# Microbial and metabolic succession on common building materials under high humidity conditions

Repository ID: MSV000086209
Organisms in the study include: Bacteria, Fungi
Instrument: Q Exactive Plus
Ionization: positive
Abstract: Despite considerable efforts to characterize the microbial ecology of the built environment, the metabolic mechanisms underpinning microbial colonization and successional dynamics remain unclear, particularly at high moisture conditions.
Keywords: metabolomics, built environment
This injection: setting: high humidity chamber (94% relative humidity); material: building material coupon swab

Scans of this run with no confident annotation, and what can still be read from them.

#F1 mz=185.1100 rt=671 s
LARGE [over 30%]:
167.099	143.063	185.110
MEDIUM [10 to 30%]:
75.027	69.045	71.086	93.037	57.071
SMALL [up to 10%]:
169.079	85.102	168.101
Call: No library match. Formula: undetermined. Mass differences fit H2O to 167.099, C3H6 to 143.063. Fragments with one fitting formula: 71.086 C5H11+, 69.045 C3H5N2+, 57.071 C4H9+.

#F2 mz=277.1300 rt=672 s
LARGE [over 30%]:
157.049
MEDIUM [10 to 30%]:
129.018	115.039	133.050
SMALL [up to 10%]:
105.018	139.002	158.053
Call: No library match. Formula: undetermined. Fragments with one fitting formula: 115.039 C5H7O3+, 105.018 C3H5O4+.

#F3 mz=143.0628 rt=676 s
LARGE [over 30%]:
143.063 [precursor]	69.045 [C3H5N2+ loss of C3H6S]
SMALL [up to 10%]:
55.055 [C4H7+ loss of C2H4N2S]	85.091	73.009
Call: Ion C6H11N2S+, likely [M+H]+ of C6H10N2S; structure open.

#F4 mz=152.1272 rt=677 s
LARGE [over 30%]:
73.065 [C4H9O+ loss of C2H9NO2]	89.060 [C4H9O2+ loss of C2H9NO]	135.101 [C6H15O3+ loss of NH3]
SMALL [up to 10%]:
59.050 [C3H7O+ loss of C3H11NO2]	117.091 [C6H13O2+ loss of H2O + NH3]	72.919	84.940	51.008
Call: [M+NH4]+ of C6H14O3, probably 2-(2-Ethoxyethoxy)ethanol, CCOCCOCCO. Likely class: Organooxygen compounds.
Ranked candidates for C6H14O3 [M+NH4]+: 2-(2-Ethoxyethoxy)ethanol, CCOCCOCCO: 81%; other: 19%

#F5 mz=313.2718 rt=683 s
LARGE [over 30%]:
91.054 [C7H7+]	313.272 [precursor]	95.086 [C7H11+]	57.071 [C4H9+]	81.070 [C6H9+]	149.023	71.086 [C5H11+]
MEDIUM [10 to 30%]:
109.101 [C8H13+]	85.102 [C6H13+]	257.248 [C16H33O2+ loss of C3H4O]	57.034 [C3H5O+]	83.086 [C6H11+]	69.070 [C5H9+]
SMALL [up to 10%]:
67.055 [C5H7+]	55.055 [C4H7+]	97.102 [C7H13+]	123.117 [C9H15+]	89.060
Call: Likely the lipid MG 16:0 (C19H38O4, [M+H-H2O]+).

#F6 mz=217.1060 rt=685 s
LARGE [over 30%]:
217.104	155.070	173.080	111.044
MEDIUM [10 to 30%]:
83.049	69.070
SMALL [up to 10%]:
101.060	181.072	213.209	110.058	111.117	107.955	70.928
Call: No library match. Tentative formulas, best first: C10H17O5+ 0.84. If right, neutral C10H16O5, [M+H]+. Assuming C10H17O5+: fragment formulas: 173.080 C8H13O4+, 155.070 C8H11O3+, 111.117 C8H15+, 111.044 C6H7O2+, 101.060 C5H9O2+, 83.049 C5H7O+, 69.070 C5H9+.

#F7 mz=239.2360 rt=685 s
LARGE [over 30%]:
105.034	95.086 [C7H11+]	163.075	81.070 [C6H9+]	57.071 [C4H9+]	67.055 [C5H7+]	71.086 [C5H11+]	59.050 [C3H7O+]
MEDIUM [10 to 30%]:
109.101 [C8H13+]	103.075	69.070 [C5H9+]	85.101 [C6H13+]	83.086 [C6H11+]
SMALL [up to 10%]:
97.102 [C7H13+]	55.055 [C4H7+]	113.937	149.023	72.919
Call: Ion formula C16H31O+; adduct and structure open. Likely class: Fatty Acyls.

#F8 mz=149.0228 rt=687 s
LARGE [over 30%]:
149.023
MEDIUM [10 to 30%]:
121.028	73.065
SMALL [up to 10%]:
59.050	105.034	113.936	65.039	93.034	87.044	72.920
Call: Ion formula C8H5O3+; adduct and structure open.

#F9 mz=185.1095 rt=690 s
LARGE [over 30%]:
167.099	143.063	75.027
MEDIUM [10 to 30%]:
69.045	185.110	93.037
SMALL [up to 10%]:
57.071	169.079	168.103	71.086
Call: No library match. Formula: undetermined. Mass differences fit H2O to 167.099, C3H6 to 143.063. Fragments with one fitting formula: 69.045 C3H5N2+, 57.071 C4H9+.

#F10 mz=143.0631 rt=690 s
LARGE [over 30%]:
143.063 [precursor]	69.045 [C3H5N2+ loss of C3H6S]
MEDIUM [10 to 30%]:
75.026 [C3H7S+ loss of C3H4N2]
SMALL [up to 10%]:
83.086 [C6H11+ loss of N2S]	112.019	107.086	97.102
Call: Ion C6H11N2S+, likely [M+H]+ of C6H10N2S; structure open. A better scan would help confirm this.
Ranked candidates for C6H10N2S [M+H]+: 3-imidazol-1-ylpropane-1-thiol, SCCCn1ccnc1: 21%; 1-imidazol-1-ylpropane-2-thiol, CC(S)Cn1ccnc1: 3%; other: 76%

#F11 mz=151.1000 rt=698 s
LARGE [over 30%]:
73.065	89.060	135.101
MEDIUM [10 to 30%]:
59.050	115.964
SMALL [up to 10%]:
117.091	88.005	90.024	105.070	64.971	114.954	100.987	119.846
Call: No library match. Formula: undetermined. Fragments with one fitting formula: 105.070 C8H9+.

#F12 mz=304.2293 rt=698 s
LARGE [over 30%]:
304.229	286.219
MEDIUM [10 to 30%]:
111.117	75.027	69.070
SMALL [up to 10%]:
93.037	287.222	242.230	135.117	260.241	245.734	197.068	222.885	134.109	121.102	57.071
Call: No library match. Tentative formulas, best first: C16H34NO2S+ 0.61. If right, neutral C16H33NO2S, [M+H]+. Assuming C16H34NO2S+: peaks explained: 286.219 C16H32NOS+, 260.241 C15H34NS+, 135.117 C10H15+, 111.117 C8H15+, 93.037 C3H9OS+, 75.027 C3H7S+, 69.070 C5H9+. Mass differences fit H2O to 286.219.

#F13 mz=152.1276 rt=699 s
LARGE [over 30%]:
73.065 [C4H9O+ loss of C2H9NO2]	89.060 [C4H9O2+ loss of C2H9NO]
MEDIUM [10 to 30%]:
135.101 [C6H15O3+ loss of NH3]	59.050 [C3H7O+ loss of C3H11NO2]	117.091 [C6H13O2+ loss of H2O + NH3]
SMALL [up to 10%]:
97.010	115.964	88.005	133.974
Call: [M+NH4]+ of C6H14O3, probably 2-(2-Ethoxyethoxy)ethanol, CCOCCOCCO. Likely class: Organooxygen compounds.
Ranked candidates for C6H14O3 [M+NH4]+: 2-(2-Ethoxyethoxy)ethanol, CCOCCOCCO: 81%; other: 19%

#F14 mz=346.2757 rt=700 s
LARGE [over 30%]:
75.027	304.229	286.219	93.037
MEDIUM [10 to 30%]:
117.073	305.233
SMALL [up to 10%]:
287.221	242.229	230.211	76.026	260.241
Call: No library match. Tentative formulas, best first: C19H40NO2S+ 0.13. Mass differences fit C3H6 to 304.229.

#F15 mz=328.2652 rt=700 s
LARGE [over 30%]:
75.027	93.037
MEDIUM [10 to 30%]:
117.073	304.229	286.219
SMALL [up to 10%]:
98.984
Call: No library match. Tentative formulas, best first: C19H38NOS+ 0.14. Mass differences fit C3H6 to 286.219.

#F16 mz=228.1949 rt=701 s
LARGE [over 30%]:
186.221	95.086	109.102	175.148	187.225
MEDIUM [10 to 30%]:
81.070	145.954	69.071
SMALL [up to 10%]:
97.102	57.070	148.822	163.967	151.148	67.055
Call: Ion formula C13H26NO2+; adduct and structure open. Some main peaks are unassigned, so the spectrum may be mixed.

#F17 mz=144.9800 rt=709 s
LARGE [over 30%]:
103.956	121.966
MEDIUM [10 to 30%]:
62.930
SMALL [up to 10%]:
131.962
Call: Likely inorganic or metal-containing ion.

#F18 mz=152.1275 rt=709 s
LARGE [over 30%]:
73.065 [C4H9O+ loss of C2H9NO2]	89.060 [C4H9O2+ loss of C2H9NO]	135.101 [C6H15O3+ loss of NH3]
MEDIUM [10 to 30%]:
117.091 [C6H13O2+ loss of H2O + NH3]
SMALL [up to 10%]:
59.050 [C3H7O+ loss of C3H11NO2]	115.964	148.048
Call: [M+NH4]+ of C6H14O3, probably 2-(2-Ethoxyethoxy)ethanol, CCOCCOCCO. Likely class: Organooxygen compounds.
Ranked candidates for C6H14O3 [M+NH4]+: 2-(2-Ethoxyethoxy)ethanol, CCOCCOCCO: 81%; other: 19%

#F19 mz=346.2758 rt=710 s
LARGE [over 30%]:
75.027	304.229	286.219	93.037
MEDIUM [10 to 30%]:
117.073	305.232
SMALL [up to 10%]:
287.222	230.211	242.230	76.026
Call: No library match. Tentative formulas, best first: C19H40NO2S+ 0.17. Mass differences fit C3H6 to 304.229.

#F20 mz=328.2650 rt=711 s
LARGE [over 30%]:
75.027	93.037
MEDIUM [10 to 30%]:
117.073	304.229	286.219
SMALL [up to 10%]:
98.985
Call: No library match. Tentative formulas, best first: C19H38NOS+ 0.13. Mass differences fit C3H6 to 286.219.

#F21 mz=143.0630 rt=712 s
LARGE [over 30%]:
143.063 [precursor]	69.045 [C3H5N2+ loss of C3H6S]
MEDIUM [10 to 30%]:
75.027 [C3H7S+ loss of C3H4N2]
SMALL [up to 10%]:
93.037	97.102	83.086 [C6H11+ loss of N2S]	81.886	58.037
Call: Ion C6H11N2S+, likely [M+H]+ of C6H10N2S; structure open. A better scan would help confirm this.

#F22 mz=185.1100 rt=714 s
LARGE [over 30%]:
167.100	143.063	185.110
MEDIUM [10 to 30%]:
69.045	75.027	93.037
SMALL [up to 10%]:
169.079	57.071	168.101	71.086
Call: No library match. Formula: undetermined. Mass differences fit H2O to 167.100, C3H6 to 143.063. Fragments with one fitting formula: 69.045 C3H5N2+, 57.071 C4H9+.

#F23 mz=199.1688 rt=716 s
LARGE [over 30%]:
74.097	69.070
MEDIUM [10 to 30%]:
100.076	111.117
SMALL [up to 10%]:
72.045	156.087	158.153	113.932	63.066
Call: Ion C12H23O2+, likely [M+H]+ of C12H22O2; structure open. Some main peaks are unassigned, so the spectrum may be mixed.

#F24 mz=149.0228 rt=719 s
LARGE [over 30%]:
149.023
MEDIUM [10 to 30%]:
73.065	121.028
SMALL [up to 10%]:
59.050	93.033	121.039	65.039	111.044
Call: Ion formula C8H5O3+; adduct and structure open.

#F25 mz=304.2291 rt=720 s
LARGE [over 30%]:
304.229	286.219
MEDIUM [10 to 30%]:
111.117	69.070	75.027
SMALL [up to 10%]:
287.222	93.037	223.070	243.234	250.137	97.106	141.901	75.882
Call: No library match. Tentative formulas, best first: C16H34NO2S+ 0.51. If right, neutral C16H33NO2S, [M+H]+. Assuming C16H34NO2S+: peaks explained: 286.219 C16H32NOS+, 111.117 C8H15+, 93.037 C3H9OS+, 75.027 C3H7S+, 69.070 C5H9+. Mass differences fit H2O to 286.219.
